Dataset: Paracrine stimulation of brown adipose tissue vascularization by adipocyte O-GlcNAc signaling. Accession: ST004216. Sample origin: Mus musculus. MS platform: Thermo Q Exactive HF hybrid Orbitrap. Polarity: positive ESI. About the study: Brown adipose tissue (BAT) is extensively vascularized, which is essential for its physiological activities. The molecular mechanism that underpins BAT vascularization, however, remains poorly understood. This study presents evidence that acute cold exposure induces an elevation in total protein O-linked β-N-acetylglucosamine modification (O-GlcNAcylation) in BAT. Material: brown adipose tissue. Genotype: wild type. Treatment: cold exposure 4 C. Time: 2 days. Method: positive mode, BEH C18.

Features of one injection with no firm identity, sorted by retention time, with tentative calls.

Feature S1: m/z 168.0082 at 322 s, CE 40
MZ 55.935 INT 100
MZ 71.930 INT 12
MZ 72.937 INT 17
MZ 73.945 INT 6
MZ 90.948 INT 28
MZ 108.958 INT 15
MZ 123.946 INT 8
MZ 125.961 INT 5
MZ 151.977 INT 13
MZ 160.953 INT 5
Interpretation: Reads as inorganic or metal-containing ion. Confidence 0.80. The spectrum may be mixed.

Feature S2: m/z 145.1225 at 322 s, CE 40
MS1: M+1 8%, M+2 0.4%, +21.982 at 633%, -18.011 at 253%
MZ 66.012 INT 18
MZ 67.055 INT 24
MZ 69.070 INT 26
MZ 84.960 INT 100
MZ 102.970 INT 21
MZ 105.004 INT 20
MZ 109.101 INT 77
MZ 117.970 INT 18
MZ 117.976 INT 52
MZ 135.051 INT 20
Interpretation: Ion C8H17O2+, likely [M+H]+ of C8H16O2; structure open. Much of the strong signal is not assigned to this ion.

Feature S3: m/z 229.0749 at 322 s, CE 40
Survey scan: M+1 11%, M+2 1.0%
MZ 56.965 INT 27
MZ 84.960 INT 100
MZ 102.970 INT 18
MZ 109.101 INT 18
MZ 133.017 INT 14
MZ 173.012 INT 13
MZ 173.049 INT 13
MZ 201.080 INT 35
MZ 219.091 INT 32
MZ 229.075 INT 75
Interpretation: Reads as calcium adduct ion (CaC9H17O4+). Confidence 0.57.

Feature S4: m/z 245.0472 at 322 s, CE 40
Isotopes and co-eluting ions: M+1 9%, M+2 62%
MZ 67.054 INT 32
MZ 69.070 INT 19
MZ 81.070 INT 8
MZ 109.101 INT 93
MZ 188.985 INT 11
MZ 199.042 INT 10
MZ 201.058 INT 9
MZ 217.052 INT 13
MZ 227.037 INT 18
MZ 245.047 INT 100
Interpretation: Mass differences fit H2O to 227.037, CO to 217.052, CH2O2 to 199.042, C4H8 to 188.985. Tentative formulas, best first: C10H13O5S+, score 0.28. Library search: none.

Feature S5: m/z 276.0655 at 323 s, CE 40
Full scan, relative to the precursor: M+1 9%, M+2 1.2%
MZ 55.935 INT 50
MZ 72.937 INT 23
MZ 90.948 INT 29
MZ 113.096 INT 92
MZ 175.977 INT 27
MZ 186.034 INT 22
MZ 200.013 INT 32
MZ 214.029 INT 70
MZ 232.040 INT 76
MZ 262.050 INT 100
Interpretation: Reads as iron adduct ion (FeC10H20O5+). Confidence 0.88.

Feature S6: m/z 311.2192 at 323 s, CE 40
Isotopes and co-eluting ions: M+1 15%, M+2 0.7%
MZ 167.105 INT 100 = C8H16NaO2+
Interpretation: Tentative composition C16H32NaO4+. This scan alone may not settle the call. Confidence 0.82.

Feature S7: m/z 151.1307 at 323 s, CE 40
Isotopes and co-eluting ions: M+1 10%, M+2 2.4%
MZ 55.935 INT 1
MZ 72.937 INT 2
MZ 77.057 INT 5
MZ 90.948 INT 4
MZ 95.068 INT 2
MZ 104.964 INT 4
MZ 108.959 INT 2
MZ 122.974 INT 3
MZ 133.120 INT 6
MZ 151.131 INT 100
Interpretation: Mass differences fit H2O to 133.120, C4H8 to 95.068. No confident formula. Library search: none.

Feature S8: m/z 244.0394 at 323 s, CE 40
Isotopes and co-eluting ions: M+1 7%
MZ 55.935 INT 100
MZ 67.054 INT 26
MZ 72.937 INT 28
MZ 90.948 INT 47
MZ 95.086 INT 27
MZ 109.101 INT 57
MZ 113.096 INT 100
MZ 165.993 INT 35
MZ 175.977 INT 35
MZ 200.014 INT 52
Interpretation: Reads as iron adduct ion (FeC9H16O4+). Confidence 0.86.

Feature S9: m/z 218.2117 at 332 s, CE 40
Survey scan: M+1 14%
MZ 57.070 INT 3 = C4H9+
MZ 70.065 INT 6 = C4H8N+
MZ 71.086 INT 2 = C5H11+
MZ 88.076 INT 10 = C4H10NO+
MZ 102.091 INT 3 = C5H12NO+
MZ 106.086 INT 6 = C4H12NO2+
MZ 174.185 INT 1 = C10H24NO+ (C2H4O lost)
MZ 200.201 INT 7 = C12H26NO+ (H2O lost)
MZ 218.212 INT 100 = C12H28NO2+ precursor
Interpretation: Tentatively 2-[2-hydroxyethyl(octyl)amino]ethanol, CCCCCCCCN(CCO)CCO (C12H27NO2, [M+H]+). Class: Organonitrogen compounds. Confidence 0.60.
Possible structures (probability): 2-[2-hydroxyethyl(octyl)amino]ethanol, CCCCCCCCN(CCO)CCO as [M+H]+ (60%); Dodecanoic acid, CCCCCCCCCCCC(=O)O as [M+NH4]+ (7%); other (33%)

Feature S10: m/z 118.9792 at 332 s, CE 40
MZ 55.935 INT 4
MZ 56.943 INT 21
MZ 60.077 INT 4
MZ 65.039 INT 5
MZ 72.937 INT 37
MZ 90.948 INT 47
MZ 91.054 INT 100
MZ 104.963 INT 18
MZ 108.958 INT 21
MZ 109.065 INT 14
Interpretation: Reads as inorganic or metal-containing ion. This scan alone may not settle the call. Confidence 0.78. The spectrum may be mixed.

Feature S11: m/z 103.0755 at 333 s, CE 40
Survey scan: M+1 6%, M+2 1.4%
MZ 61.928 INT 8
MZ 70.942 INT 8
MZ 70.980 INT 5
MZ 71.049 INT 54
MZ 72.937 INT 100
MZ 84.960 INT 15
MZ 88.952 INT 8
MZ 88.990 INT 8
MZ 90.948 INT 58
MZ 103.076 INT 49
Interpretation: Ion C5H11O2+, likely [M+H]+ of C5H10O2; structure open. Much of the strong signal is not assigned to this ion.

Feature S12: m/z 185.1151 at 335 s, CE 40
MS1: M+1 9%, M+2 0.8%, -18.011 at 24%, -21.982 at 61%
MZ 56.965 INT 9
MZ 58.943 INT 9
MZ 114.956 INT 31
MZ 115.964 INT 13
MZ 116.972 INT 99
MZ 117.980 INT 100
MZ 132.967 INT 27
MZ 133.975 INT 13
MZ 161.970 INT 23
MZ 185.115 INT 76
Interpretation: Reads as inorganic or metal-containing ion. Confidence 0.80.

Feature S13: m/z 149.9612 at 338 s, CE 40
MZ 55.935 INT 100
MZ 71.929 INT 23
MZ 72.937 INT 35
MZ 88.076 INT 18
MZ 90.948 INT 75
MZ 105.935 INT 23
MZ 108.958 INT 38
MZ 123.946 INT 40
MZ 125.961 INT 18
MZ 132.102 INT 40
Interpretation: Reads as inorganic or metal-containing ion. Confidence 0.80. The spectrum may be mixed.

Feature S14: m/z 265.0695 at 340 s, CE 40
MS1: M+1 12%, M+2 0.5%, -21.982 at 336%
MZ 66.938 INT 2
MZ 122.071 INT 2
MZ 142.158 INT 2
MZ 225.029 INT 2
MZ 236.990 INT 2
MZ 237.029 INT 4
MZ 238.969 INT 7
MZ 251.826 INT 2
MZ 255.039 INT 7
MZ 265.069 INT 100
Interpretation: Composition C12H10N4NaO2+; not identified further. This ion alone may not settle the call.

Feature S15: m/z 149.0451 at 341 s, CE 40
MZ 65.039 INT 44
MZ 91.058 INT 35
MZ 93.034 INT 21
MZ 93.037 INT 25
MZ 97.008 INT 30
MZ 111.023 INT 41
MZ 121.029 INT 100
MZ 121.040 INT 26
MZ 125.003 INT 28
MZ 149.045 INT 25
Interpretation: No confident formula. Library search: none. The spectrum may be mixed.
